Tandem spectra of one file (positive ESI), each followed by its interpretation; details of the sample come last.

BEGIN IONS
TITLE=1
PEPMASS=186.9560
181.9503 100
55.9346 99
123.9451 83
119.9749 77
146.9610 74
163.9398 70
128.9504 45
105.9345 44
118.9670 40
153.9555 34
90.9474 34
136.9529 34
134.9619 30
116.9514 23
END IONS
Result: Reads as inorganic or metal-containing ion. RT = 10 s

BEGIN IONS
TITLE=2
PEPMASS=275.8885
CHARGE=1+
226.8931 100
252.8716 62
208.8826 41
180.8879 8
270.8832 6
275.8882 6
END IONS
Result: Reads as inorganic or metal-containing ion. RT = 12 s

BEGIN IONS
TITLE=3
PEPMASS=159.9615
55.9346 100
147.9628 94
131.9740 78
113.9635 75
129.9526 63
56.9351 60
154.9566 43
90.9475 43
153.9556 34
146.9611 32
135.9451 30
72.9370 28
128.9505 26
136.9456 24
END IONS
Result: Reads as inorganic or metal-containing ion. RT = 13 s

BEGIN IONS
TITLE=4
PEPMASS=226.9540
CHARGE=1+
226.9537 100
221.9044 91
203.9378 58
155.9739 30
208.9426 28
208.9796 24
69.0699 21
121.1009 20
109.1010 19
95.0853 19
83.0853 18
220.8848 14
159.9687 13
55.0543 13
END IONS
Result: Reads as inorganic or metal-containing ion. A better scan would help confirm this. RT = 13 s

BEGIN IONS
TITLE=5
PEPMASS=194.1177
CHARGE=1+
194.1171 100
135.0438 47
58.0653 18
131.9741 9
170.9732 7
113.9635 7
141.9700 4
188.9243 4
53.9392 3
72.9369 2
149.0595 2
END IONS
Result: Likely formula C11H15NO2 ([M+H]+, ion C11H16NO2+). A better scan would help confirm this. RT = 14 s.
Peak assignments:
m/z 194.1171 precursor
m/z 149.0595 C9H9O2+
m/z 135.0438 C8H7O2+
m/z 58.0653 C3H8N+
Possible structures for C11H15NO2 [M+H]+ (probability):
Butyl 4-aminobenzoate, CCCCOC(=O)c1ccc(N)cc1: 15%
1,3-Benzodioxolylbutanamine, CCC(N)Cc1ccc2c(c1)OCO2: 3%
other: 82%

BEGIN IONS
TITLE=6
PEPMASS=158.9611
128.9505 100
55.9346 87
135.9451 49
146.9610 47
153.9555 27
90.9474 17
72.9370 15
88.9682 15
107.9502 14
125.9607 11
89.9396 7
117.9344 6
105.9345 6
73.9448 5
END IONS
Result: Reads as inorganic or metal-containing ion. RT = 15 s

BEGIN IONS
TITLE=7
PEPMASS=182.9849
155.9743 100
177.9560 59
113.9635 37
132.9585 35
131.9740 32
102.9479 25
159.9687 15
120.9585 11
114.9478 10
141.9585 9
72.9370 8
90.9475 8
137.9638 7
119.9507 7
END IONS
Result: Reads as inorganic or metal-containing ion. RT = 16 s

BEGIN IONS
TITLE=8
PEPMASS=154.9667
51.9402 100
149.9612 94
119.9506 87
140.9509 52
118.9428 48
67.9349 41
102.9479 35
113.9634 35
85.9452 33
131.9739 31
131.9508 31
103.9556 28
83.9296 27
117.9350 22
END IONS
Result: Reads as inorganic or metal-containing ion. RT = 21 s

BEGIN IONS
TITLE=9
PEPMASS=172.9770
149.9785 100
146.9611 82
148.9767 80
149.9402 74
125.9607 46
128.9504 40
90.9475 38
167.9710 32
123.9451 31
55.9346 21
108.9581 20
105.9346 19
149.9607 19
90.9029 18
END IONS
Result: Reads as inorganic or metal-containing ion. RT = 21 s

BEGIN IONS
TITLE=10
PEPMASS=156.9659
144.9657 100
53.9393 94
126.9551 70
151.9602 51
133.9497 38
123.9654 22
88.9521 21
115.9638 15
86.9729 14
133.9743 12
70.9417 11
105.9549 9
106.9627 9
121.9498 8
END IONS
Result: Reads as inorganic or metal-containing ion. RT = 37 s

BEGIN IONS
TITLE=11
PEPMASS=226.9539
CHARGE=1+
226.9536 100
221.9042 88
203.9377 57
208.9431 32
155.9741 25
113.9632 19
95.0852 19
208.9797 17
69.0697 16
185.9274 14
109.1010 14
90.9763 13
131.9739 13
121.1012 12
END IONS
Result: Reads as inorganic or metal-containing ion. A better scan would help confirm this. RT = 38 s

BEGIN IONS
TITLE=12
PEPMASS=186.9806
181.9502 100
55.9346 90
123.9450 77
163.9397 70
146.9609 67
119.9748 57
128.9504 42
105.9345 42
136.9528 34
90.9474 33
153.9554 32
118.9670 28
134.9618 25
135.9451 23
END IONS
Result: Reads as inorganic or metal-containing ion. RT = 38 s

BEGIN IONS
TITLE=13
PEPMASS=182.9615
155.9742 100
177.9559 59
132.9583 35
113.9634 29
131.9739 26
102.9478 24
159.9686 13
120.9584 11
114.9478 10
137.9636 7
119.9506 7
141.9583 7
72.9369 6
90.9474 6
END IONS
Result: Reads as inorganic or metal-containing ion. RT = 38 s

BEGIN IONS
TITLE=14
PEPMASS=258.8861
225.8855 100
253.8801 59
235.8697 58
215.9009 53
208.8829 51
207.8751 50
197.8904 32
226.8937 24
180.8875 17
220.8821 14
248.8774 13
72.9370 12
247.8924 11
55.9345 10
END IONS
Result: Reads as inorganic or metal-containing ion. RT = 38 s

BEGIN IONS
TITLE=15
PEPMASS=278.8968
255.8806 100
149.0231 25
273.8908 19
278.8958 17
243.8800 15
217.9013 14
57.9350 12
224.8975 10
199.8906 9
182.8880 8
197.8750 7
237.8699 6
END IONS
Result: Reads as inorganic or metal-containing ion. RT = 42 s

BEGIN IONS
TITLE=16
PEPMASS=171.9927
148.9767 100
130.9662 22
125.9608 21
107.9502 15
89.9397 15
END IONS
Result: Reads as inorganic or metal-containing ion. RT = 46 s

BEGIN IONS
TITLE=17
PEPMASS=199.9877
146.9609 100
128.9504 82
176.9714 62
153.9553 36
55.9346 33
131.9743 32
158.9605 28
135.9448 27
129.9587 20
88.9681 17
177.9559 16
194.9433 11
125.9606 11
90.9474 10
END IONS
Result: Reads as inorganic or metal-containing ion. RT = 48 s

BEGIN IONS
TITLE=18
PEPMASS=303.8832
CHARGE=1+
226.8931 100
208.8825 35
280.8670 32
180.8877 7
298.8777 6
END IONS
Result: Reads as inorganic or metal-containing ion. RT = 48 s

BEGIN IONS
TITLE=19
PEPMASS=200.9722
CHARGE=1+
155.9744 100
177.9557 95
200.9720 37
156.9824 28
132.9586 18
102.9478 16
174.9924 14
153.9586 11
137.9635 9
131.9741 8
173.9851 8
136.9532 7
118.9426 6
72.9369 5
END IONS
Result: Reads as inorganic or metal-containing ion. RT = 49 s

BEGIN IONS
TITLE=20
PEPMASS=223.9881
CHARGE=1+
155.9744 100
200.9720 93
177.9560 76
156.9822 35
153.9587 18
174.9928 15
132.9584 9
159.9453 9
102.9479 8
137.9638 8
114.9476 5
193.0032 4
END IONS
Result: Reads as inorganic or metal-containing ion. RT = 53 s

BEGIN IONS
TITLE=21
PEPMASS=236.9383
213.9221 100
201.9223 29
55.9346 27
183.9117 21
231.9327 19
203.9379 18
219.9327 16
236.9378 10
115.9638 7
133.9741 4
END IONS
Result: Reads as inorganic or metal-containing ion. RT = 57 s

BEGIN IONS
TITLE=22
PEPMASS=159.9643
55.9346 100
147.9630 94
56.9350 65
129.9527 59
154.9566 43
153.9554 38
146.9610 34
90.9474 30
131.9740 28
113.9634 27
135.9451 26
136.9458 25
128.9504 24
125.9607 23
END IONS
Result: Reads as inorganic or metal-containing ion. RT = 58 s

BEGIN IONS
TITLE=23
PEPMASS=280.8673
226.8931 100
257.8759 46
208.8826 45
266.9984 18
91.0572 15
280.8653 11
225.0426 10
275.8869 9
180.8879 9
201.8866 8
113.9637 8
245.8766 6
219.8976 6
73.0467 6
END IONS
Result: Reads as inorganic or metal-containing ion. RT = 58 s

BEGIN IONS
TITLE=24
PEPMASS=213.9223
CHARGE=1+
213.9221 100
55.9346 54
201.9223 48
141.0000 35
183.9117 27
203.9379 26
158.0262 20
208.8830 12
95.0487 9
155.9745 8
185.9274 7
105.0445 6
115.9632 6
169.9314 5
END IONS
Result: Reads as inorganic or metal-containing ion. RT = 58 s

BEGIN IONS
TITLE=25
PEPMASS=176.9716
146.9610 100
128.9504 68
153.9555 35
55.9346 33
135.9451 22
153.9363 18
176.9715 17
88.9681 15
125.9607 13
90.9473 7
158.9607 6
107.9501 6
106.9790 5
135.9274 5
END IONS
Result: Reads as inorganic or metal-containing ion. RT = 60 s

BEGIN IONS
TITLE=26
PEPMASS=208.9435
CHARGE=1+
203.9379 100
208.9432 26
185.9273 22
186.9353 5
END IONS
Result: Reads as inorganic or metal-containing ion. RT = 62 s

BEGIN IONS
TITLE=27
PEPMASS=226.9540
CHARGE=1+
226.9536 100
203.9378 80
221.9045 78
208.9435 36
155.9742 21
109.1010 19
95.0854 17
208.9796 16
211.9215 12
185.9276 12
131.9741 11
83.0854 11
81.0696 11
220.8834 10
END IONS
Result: Reads as inorganic or metal-containing ion. A better scan would help confirm this. RT = 62 s

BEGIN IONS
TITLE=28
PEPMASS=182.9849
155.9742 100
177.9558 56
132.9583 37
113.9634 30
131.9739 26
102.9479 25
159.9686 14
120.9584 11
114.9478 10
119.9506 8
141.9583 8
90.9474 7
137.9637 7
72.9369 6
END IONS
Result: Reads as inorganic or metal-containing ion. RT = 65 s

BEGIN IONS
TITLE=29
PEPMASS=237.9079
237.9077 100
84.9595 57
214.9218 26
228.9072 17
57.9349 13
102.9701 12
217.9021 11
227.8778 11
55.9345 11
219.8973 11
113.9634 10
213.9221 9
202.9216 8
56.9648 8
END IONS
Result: Reads as inorganic or metal-containing ion. RT = 65 s

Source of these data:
Source given for the study: environmental samples
Sample metadata: method: laboratory 16; material: algae extract; extract: PPL solid-phase extraction
Dataset: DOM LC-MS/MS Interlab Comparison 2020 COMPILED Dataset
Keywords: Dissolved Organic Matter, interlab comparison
